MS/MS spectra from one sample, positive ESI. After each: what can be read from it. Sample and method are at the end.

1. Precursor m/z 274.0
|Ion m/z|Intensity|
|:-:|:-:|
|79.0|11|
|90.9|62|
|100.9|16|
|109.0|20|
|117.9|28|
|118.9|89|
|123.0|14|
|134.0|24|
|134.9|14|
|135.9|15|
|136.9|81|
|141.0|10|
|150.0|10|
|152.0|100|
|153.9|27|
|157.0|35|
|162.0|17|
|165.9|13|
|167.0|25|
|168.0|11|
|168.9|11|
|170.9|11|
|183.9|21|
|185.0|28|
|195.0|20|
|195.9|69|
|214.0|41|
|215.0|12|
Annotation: Likely inorganic or metal-containing ion. A better scan would help confirm this. Retention 503 s.

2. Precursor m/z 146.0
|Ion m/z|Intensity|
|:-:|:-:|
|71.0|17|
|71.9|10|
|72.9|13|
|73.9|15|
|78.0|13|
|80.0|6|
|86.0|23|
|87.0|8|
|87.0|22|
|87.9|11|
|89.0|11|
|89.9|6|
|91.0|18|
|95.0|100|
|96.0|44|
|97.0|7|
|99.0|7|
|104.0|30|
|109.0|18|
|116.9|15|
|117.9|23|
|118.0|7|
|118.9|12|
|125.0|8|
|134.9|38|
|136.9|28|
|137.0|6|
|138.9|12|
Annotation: Likely inorganic or metal-containing ion. A better scan would help confirm this. Retention 508 s.

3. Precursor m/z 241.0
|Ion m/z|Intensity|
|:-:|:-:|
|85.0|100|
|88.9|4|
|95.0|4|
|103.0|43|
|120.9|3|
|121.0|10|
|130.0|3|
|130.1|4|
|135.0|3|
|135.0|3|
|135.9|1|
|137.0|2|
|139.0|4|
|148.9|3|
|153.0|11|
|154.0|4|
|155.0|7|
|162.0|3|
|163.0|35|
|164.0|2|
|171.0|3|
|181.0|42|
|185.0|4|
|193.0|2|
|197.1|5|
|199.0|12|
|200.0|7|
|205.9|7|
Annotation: Likely inorganic or metal-containing ion. Retention 508 s.

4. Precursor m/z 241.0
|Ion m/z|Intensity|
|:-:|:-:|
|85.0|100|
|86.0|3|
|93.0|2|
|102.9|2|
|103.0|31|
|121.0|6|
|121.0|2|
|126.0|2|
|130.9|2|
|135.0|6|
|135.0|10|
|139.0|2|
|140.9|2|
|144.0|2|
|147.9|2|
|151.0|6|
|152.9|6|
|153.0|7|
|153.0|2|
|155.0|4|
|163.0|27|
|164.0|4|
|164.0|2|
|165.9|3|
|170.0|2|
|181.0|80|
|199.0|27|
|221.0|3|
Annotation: Likely inorganic or metal-containing ion. Retention 489 s.

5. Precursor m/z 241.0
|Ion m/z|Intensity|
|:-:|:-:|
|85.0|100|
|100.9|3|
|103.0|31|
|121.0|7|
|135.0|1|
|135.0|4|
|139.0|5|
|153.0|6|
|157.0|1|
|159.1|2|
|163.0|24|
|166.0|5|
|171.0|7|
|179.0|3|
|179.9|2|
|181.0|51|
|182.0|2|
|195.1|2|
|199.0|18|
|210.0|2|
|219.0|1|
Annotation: Likely inorganic or metal-containing ion. Retention 505 s.

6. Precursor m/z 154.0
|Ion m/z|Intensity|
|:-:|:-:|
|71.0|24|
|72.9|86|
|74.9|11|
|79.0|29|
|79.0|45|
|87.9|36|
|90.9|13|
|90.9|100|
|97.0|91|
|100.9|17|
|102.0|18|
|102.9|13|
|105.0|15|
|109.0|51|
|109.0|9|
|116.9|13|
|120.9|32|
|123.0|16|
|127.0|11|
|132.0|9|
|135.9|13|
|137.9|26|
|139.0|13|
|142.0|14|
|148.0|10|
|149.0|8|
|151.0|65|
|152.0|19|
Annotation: Likely inorganic or metal-containing ion. Retention 479 s.

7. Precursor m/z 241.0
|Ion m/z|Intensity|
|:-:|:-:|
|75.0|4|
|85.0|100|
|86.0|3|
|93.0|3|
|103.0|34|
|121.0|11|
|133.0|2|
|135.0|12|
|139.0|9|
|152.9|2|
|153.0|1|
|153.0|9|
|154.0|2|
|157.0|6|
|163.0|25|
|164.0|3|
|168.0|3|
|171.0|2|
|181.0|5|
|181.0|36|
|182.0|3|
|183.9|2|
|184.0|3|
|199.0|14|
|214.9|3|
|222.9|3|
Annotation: Likely inorganic or metal-containing ion. Retention 506 s.

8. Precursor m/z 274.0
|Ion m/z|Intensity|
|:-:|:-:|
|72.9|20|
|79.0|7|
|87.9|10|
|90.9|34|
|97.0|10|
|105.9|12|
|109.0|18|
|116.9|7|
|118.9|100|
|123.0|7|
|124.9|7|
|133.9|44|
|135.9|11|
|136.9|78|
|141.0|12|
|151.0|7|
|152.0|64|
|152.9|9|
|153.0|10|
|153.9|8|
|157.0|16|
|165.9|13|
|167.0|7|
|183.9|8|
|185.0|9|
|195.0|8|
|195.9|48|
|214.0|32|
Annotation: Likely inorganic or metal-containing ion. Retention 484 s.

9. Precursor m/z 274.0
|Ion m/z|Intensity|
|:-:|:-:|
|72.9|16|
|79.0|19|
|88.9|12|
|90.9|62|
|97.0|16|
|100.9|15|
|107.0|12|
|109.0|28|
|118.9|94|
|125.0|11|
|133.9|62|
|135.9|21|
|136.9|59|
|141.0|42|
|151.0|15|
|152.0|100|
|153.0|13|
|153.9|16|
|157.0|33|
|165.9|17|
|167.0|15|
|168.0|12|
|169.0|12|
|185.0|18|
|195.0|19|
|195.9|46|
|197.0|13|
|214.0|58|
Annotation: Likely inorganic or metal-containing ion. Retention 501 s.

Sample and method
Acquired on: Maxis II HD Bruker q-TOF
Run type: standard
Title: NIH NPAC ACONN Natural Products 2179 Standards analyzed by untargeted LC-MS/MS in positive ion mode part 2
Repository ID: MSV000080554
